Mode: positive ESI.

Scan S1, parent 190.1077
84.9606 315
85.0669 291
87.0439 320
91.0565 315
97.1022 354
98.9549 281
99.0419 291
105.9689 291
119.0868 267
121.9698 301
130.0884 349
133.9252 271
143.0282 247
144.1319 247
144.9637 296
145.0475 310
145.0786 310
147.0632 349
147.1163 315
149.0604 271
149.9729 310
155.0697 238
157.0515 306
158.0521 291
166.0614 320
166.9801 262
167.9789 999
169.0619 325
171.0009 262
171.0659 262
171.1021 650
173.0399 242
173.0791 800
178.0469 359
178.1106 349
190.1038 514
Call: Neutral losses: H2O + NH3 to 155.0697. Small ions: 87.0439 C4H7O2+. No formula scored well. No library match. tR 70 s.

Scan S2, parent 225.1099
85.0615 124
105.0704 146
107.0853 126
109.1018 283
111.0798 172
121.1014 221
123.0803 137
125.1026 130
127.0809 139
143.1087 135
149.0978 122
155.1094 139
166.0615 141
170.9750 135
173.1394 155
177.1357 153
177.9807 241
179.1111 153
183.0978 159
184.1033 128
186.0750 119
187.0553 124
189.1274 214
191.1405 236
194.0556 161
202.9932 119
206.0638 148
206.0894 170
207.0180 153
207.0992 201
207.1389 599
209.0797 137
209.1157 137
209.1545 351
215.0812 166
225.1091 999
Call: Tentative composition C10H18NaO4+. The call may need more than this one scan. tR 75 s.

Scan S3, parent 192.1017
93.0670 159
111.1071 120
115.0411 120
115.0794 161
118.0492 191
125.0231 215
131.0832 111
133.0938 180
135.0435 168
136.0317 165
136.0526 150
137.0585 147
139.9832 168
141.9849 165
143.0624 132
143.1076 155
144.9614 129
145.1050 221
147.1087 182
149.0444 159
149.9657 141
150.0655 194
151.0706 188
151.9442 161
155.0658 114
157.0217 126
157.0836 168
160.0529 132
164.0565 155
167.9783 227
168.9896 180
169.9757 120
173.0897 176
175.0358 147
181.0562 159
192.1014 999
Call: Tentative composition C11H14NO2+. A better scan would help confirm this. Some main peaks are unassigned, so the spectrum may be mixed. tR 75 s.

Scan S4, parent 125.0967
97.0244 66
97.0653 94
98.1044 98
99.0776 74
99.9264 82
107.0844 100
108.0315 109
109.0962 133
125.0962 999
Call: Tentative composition C8H13O+. tR 73 s.

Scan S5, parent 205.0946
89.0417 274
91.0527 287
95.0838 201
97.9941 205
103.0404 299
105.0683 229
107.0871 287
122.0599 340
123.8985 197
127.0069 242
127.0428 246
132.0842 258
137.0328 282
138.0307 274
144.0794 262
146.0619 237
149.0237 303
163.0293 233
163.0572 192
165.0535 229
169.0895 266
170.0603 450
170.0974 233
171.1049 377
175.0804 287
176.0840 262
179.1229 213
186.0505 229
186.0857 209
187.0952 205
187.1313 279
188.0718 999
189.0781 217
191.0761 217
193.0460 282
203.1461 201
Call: Neutral losses: C5H8 to 137.0328. No formula scored well. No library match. tR 70 s.

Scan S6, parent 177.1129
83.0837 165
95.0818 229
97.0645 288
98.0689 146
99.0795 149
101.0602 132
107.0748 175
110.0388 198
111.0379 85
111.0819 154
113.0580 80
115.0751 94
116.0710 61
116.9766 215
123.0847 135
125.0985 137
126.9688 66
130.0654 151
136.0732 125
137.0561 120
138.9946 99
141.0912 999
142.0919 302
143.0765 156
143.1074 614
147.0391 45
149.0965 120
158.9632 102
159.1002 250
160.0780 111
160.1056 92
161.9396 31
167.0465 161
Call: Likely formula C8H16O4 ([M+H]+, ion C8H17O4+). tR 71 s.

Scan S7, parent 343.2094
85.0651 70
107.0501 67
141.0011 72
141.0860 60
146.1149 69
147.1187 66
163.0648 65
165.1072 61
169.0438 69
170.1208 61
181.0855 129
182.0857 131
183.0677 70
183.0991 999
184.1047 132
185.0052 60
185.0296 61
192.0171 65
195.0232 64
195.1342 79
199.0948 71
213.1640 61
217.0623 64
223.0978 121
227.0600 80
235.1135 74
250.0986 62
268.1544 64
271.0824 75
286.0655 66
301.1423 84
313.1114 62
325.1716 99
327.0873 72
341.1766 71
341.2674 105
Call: Tentative composition C16H32NaO6+. Confidence 0.54. tR 69 s.
Fragment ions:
  199.0948 C8H16NaO4+
  183.0991 C8H16NaO3+
  181.0855 C10H13O3+
  107.0501 C7H7O+
  85.0651 C5H9O+

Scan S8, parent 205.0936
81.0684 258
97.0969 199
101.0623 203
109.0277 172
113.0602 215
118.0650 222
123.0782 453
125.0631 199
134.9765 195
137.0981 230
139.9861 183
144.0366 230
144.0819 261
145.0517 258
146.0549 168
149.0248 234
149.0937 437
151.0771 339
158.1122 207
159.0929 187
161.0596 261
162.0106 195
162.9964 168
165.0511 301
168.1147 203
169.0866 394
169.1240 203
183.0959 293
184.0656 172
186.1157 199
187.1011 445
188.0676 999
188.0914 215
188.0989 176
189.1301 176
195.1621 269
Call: Neutral losses: NH3 to 188.0676. Small ions: 113.0602 C6H9O2+. No formula scored well. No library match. tR 74 s.

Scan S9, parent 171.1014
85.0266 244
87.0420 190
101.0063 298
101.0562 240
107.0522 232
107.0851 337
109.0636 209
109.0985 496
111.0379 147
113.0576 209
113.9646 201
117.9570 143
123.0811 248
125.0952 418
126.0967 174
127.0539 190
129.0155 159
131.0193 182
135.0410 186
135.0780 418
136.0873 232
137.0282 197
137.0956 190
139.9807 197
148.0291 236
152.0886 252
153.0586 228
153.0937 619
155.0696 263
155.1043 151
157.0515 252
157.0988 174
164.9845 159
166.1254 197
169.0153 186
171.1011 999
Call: Likely formula C9H14O3 ([M+H]+, ion C9H15O3+). Some main peaks are unassigned, so the spectrum may be mixed. tR 72 s.

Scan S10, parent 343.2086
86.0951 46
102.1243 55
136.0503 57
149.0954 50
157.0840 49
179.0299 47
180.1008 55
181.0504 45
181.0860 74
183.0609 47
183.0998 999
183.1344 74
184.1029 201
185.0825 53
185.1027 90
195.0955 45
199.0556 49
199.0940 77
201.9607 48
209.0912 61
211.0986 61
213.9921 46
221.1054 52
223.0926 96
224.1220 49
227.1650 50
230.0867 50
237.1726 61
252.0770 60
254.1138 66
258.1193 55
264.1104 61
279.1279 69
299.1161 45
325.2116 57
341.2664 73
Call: Tentative composition C16H32NaO6+. A better scan would help confirm this. Confidence 0.68. tR 73 s.
Fragment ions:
  227.1650 C13H23O3+
  199.0940 C8H16NaO4+
  183.1344 C9H20NaO2+
  183.0998 C8H16NaO3+
  181.0860 C10H13O3+
  157.0840 C6H14NaO3+
  149.0954 C10H13O+

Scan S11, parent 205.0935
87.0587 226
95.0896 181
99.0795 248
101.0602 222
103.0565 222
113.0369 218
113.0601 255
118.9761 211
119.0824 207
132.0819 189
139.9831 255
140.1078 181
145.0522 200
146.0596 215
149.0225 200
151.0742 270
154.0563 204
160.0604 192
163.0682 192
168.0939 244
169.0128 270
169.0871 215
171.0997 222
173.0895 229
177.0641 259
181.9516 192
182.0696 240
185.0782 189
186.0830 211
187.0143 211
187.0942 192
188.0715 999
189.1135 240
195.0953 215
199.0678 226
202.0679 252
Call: Small ions: 140.1078 C8H14NO+, 113.0601 C6H9O2+, 101.0602 C5H9O2+. No formula scored well. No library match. tR 71 s.

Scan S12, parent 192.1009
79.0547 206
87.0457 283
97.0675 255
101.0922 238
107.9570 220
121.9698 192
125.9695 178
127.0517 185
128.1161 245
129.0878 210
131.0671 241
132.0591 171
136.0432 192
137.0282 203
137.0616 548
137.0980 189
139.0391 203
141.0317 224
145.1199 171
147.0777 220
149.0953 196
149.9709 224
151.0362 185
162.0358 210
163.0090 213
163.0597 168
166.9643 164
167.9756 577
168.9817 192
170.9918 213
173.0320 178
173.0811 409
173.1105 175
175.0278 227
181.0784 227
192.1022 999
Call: Tentative composition C11H14NO2+. A better scan would help confirm this. Some main peaks are unassigned, so the spectrum may be mixed. tR 73 s.

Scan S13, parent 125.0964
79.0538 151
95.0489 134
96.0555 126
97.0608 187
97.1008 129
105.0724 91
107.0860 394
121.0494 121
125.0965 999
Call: Likely formula C8H12O ([M+H]+, ion C8H13O+). Confidence 0.89. tR 70 s.
Fragment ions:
  125.0965 C8H13O+ precursor
  107.0860 C8H11+ (H2O lost)
  97.1008 C7H13+ (CO lost)
  95.0489 C6H7O+ (C2H6 lost)
  79.0538 C6H7+ (C2H6O lost)
Ranked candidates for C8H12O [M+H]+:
  3-ethyl-6-methylidene-2,3-dihydropyran, C=C1C=CC(CC)CO1 (0.10)
  2,4-Dimethyl-2E,4E-hexadienal, CC=C(C)C=C(C)C=O (0.06)
  4-ethyl-4-methylcyclopent-2-en-1-one, CCC1(C)C=CC(=O)C1 (0.06)
  none of these (0.78)

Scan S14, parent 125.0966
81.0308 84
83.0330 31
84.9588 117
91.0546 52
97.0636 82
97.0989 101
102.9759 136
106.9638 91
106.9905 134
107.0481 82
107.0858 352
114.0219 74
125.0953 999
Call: Likely formula C8H12O ([M+H]+, ion C8H13O+). tR 75 s.

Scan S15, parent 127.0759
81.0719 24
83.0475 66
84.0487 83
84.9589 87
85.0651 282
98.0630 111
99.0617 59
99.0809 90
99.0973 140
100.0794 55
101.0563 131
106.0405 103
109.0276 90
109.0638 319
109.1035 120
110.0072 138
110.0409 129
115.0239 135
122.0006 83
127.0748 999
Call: Tentative composition C7H11O2+. tR 69 s.

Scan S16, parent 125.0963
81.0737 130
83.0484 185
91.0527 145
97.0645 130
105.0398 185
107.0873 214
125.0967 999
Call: Composition C8H13O+; not identified further. A better scan would help confirm this. tR 72 s.

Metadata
Listed for the study as a whole: Homo sapiens, environmental samples
Acquired on: maXis
Preparation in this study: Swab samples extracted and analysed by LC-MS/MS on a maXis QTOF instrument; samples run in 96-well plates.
Material: house floor surface
Dataset: Amazon skin and environmental samples
